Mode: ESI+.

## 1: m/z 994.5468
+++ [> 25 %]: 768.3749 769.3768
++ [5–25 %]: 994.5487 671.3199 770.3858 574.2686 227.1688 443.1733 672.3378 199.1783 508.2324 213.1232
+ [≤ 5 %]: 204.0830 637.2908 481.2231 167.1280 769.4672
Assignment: Best ion formula, uncertain: C46H76N9O15+. tR 4.3 min.
Annotated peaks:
  994.5487: C46H76N9O15+ (precursor)
  213.1232: C10H17N2O3+
  167.1280: C8H15N4+

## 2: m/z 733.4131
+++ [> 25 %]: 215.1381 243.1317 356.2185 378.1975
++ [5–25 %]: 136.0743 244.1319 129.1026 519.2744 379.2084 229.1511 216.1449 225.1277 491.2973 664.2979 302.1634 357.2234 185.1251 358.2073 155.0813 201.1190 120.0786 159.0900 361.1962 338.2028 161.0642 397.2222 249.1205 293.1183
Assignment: Ion C36H57N6O10+, likely [M+H]+ of C36H56N6O10; structure open. tR 4.6 min.
Annotated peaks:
  519.2744: C21H39N6O9+
  338.2028: C12H28N5O6+
  293.1183: C8H17N6O6+
  244.1319: C15H18NO2+
  243.1317: C11H19N2O4+
  216.1449: C8H18N5O2+
  215.1381: C10H19N2O3+
  159.0900: C10H11N2+
  155.0813: C7H11N2O2+
  136.0743: C8H10NO+
  129.1026: C6H13N2O+

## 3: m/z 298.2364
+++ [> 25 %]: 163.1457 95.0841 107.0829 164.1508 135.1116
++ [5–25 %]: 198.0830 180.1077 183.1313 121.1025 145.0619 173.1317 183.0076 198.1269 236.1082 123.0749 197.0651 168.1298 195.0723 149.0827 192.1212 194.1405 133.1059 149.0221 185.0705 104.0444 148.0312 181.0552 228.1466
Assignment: Best ion formula, uncertain: C17H32NO3+. Much of the strong signal is not assigned to this ion. tR 4.4 min.

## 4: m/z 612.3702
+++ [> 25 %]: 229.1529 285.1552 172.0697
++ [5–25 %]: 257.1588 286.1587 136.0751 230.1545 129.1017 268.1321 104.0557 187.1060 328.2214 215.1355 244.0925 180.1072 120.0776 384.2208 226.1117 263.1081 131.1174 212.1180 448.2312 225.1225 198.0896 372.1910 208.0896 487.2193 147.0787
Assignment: Ion C28H50N7O8+, likely [M+H]+ of C28H49N7O8; structure open. tR 4.3 min.
Annotated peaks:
  448.2312: C24H34NO7+
  384.2208: C17H30N5O5+
  285.1552: C12H21N4O4+
  268.1321: C17H18NO2+
  263.1081: C7H15N6O5+
  257.1588: C11H21N4O3+
  229.1529: C11H21N2O3+
  225.1225: C11H17N2O3+
  212.1180: C13H14N3+
  198.0896: C13H12NO+
  187.1060: C8H15N2O3+
  172.0697: C6H10N3O3+
  147.0787: C10H11O+
  136.0751: C8H10NO+
  131.1174: C6H15N2O+
  129.1017: C6H13N2O+

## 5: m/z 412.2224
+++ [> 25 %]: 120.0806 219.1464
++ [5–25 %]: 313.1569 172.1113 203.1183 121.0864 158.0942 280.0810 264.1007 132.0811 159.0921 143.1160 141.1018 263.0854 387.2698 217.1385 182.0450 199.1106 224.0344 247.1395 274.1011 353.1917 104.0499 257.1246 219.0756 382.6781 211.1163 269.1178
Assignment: Ion C23H30N3O4+, likely [M+H]+ of C23H29N3O4; structure open. tR 4.5 min.
Chance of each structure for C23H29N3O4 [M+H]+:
  0.37 Val-Phe-Phe, CC(C)C(N)C(=O)NC(Cc1ccccc1)C(=O)NC(Cc1ccccc1)C(=O)O
  0.12 Phe-Val-Phe, CC(C)C(NC(=O)C(N)Cc1ccccc1)C(=O)NC(Cc1ccccc1)C(=O)O
  0.09 Phe-Phe-Val, CC(C)C(NC(=O)C(Cc1ccccc1)NC(=O)C(N)Cc1ccccc1)C(=O)O
  0.42 none of these
Annotated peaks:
  313.1569: C21H19N3+•
  280.0810: C16H12N2O3+•
  264.1007: C17H14NO2+
  219.0756: C11H11N2O3+
  199.1106: C14H15O+
  182.0450: C8H8NO4+
  172.1113: C12H14N+
  141.1018: C7H13N2O+
  132.0811: C9H10N+
  120.0806: C8H10N+
  104.0499: C7H6N+

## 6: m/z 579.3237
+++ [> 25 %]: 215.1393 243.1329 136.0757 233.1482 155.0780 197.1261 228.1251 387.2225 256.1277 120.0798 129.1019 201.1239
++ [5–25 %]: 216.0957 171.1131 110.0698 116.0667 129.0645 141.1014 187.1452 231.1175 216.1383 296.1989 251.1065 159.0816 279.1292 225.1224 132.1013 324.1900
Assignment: Small ions: 136.0757 C8H10NO+, 129.1019 C6H13N2O+, 129.0645 C5H9N2O2+, 120.0798 C8H10N+. Often a marker: 136.0757 (tyrosine immonium), 120.0798 (phenylalanine immonium); isomers are possible. No confident formula. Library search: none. tR 4.5 min.

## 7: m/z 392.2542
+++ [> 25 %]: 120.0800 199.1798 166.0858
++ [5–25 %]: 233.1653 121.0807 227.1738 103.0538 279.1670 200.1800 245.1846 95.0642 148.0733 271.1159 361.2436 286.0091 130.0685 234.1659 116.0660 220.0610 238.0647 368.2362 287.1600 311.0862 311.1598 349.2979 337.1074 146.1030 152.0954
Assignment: Ion C21H34N3O4+, likely [M+H]+ of C21H33N3O4; structure open. tR 4.7 min.
Chance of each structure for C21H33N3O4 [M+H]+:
  0.20 Leu-Leu-Phe, CC(C)CC(N)C(=O)NC(CC(C)C)C(=O)NC(Cc1ccccc1)C(=O)O
  0.10 Leu-Phe-Leu, CC(C)CC(N)C(=O)NC(Cc1ccccc1)C(=O)NC(CC(C)C)C(=O)O
  0.08 Phe-Leu-Leu, CC(C)CC(NC(=O)C(CC(C)C)NC(=O)C(N)Cc1ccccc1)C(=O)O
  0.04 Phe-Leu-Ile, CCC(C)C(NC(=O)C(CC(C)C)NC(=O)C(N)Cc1ccccc1)C(=O)O
  0.03 Ile-Leu-Phe, CCC(C)C(N)C(=O)NC(CC(C)C)C(=O)NC(Cc1ccccc1)C(=O)O
  0.55 none of these
Annotated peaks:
  279.1670: C15H23N2O3+
  245.1846: C12H25N2O3+
  227.1738: C12H23N2O2+
  199.1798: C11H23N2O+
  166.0858: C9H12NO2+
  120.0800: C8H10N+
  103.0538: C8H7+

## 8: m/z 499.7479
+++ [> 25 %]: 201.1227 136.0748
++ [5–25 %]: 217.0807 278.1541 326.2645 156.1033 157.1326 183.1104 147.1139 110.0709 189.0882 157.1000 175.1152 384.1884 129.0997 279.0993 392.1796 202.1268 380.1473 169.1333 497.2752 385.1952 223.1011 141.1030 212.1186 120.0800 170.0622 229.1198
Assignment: Small ions: 169.1333 C9H17N2O+, 157.1000 C12H13+, 120.0800 C8H10N+. No confident formula. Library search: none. tR 4.6 min.

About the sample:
Listed for the study as a whole: Homo sapiens, Rattus norvegicus
Instrument: maXis
Preparation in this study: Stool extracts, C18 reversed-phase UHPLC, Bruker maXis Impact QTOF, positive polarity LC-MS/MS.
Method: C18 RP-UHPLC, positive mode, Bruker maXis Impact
Material: stool
Study: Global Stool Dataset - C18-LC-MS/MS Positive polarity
